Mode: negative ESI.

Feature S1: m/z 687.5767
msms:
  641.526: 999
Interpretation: Likely inorganic or metal-containing ion. A better scan would help confirm this. Retention 3214 s. CE 35.

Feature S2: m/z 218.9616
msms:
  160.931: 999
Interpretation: Ion formula probably C8H5Cl2O3-. Some main peaks are unassigned, so the spectrum may be mixed. Retention 3215 s. CE 35.

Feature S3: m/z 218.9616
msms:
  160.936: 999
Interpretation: Ion formula probably C8H5Cl2O3-. A better scan would help confirm this. Some main peaks are unassigned, so the spectrum may be mixed. Retention 3216 s. CE 35.

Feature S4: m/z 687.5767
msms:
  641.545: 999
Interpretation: Likely inorganic or metal-containing ion. A better scan would help confirm this. Retention 3216 s. CE 35.

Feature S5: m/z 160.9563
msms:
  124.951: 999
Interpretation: Ion formula C6H3Cl2O-; adduct and structure open. May be an in-source fragment. Some main peaks are unassigned, so the spectrum may be mixed. Retention 3217 s. CE 35.

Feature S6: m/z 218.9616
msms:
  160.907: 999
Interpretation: Ion formula C8H5Cl2O3-; adduct and structure open. A better scan would help confirm this. Some main peaks are unassigned, so the spectrum may be mixed. Retention 3218 s. CE 35.

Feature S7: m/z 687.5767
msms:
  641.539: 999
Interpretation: Likely inorganic or metal-containing ion. A better scan would help confirm this. Retention 3218 s. CE 35.

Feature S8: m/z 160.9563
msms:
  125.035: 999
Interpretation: Ion formula probably C6H3Cl2O-. May be an in-source fragment. Some main peaks are unassigned, so the spectrum may be mixed. Retention 3218 s. CE 35.

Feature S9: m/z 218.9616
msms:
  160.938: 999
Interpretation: Ion formula C8H5Cl2O3-; adduct and structure open. A better scan would help confirm this. Some main peaks are unassigned, so the spectrum may be mixed. Retention 3220 s. CE 35.

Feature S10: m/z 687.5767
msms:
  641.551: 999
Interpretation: Likely inorganic or metal-containing ion. A better scan would help confirm this. Retention 3220 s. CE 35.

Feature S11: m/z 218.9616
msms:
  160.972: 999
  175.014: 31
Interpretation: Ion formula probably C8H5Cl2O3-. A better scan would help confirm this. Some main peaks are unassigned, so the spectrum may be mixed. Retention 3221 s. CE 35.

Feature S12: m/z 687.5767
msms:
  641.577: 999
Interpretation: Likely inorganic or metal-containing ion. A better scan would help confirm this. Retention 3222 s. CE 35.

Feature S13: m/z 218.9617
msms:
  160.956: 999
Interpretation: Ion formula C8H5Cl2O3-; adduct and structure open. Likely class: Benzene and substituted derivatives. Retention 3223 s. CE 35.
Peaks: 160.956 = C6H3Cl2O- (loss of C2H2O2)

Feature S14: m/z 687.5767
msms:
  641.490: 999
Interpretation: Likely inorganic or metal-containing ion. A better scan would help confirm this. Retention 3224 s. CE 35.

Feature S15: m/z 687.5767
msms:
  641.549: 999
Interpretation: Likely inorganic or metal-containing ion. A better scan would help confirm this. Retention 3225 s. CE 35.

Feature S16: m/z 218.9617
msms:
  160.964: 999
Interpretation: Ion formula C8H5Cl2O3-; adduct and structure open. Some main peaks are unassigned, so the spectrum may be mixed. Retention 3225 s. CE 35.

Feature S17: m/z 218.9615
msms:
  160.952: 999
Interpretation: Ion formula C8H5Cl2O3-; adduct and structure open. Some main peaks are unassigned, so the spectrum may be mixed. Retention 3227 s. CE 35.

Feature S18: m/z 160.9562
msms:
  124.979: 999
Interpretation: Ion formula probably C6H3Cl2O-. A better scan would help confirm this. Retention 3227 s. CE 35.
Candidates for C6H4Cl2O [M-H]-, with the chance of each: 2,5-Dichlorophenol, Oc1cc(Cl)ccc1Cl: 21%; 3,4-Dichlorophenol, Oc1ccc(Cl)c(Cl)c1: 13%; 3,5-Dichlorophenol, Oc1cc(Cl)cc(Cl)c1: 7%; 2,4-Dichlorophenol, Oc1ccc(Cl)cc1Cl: 6%; something else: 53%

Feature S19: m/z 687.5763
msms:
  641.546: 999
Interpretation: Likely inorganic or metal-containing ion. A better scan would help confirm this. Retention 3228 s. CE 35.

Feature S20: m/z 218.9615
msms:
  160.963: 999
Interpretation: Ion formula probably C8H5Cl2O3-. Some main peaks are unassigned, so the spectrum may be mixed. Retention 3229 s. CE 35.

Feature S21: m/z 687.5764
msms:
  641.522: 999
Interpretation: Likely inorganic or metal-containing ion. A better scan would help confirm this. Retention 3229 s. CE 35.

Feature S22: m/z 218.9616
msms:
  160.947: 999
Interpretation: Ion formula C8H5Cl2O3-; adduct and structure open. A better scan would help confirm this. Some main peaks are unassigned, so the spectrum may be mixed. Retention 3230 s. CE 35.

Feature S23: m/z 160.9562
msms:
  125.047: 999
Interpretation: Ion formula probably C6H3Cl2O-. A better scan would help confirm this. Some main peaks are unassigned, so the spectrum may be mixed. Retention 3231 s. CE 35.

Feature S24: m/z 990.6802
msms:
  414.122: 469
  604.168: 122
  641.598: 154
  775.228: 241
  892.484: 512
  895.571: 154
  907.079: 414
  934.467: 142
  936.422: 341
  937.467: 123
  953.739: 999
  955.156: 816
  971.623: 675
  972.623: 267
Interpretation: Ion formula probably C56H97NO11P-. A better scan would help confirm this. Some main peaks are unassigned, so the spectrum may be mixed. Retention 3231 s. CE 35.

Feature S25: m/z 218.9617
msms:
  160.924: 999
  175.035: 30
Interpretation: Ion formula C8H5Cl2O3-; adduct and structure open. A better scan would help confirm this. Some main peaks are unassigned, so the spectrum may be mixed. Retention 3233 s. CE 35.

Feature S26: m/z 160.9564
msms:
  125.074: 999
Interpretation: Ion formula probably C6H3Cl2O-. A better scan would help confirm this. Some main peaks are unassigned, so the spectrum may be mixed. Retention 3233 s. CE 35.

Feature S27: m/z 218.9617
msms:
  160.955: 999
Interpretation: Ion formula C8H5Cl2O3-; adduct and structure open. Some main peaks are unassigned, so the spectrum may be mixed. Retention 3234 s. CE 35.

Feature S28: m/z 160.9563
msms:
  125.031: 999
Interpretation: Ion formula probably C6H3Cl2O-. A better scan would help confirm this. Some main peaks are unassigned, so the spectrum may be mixed. Retention 3235 s. CE 35.

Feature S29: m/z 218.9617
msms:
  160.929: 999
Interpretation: Ion formula C8H5Cl2O3-; adduct and structure open. A better scan would help confirm this. Some main peaks are unassigned, so the spectrum may be mixed. Retention 3236 s. CE 35.

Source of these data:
Listed for the study as a whole: Jatropha curcas, blank sample
Instrument: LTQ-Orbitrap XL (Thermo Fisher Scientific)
Sample: isolate: KDRI2022_SE15_JC0002; tissue: fruit; organism: Jatropha curcas
Title: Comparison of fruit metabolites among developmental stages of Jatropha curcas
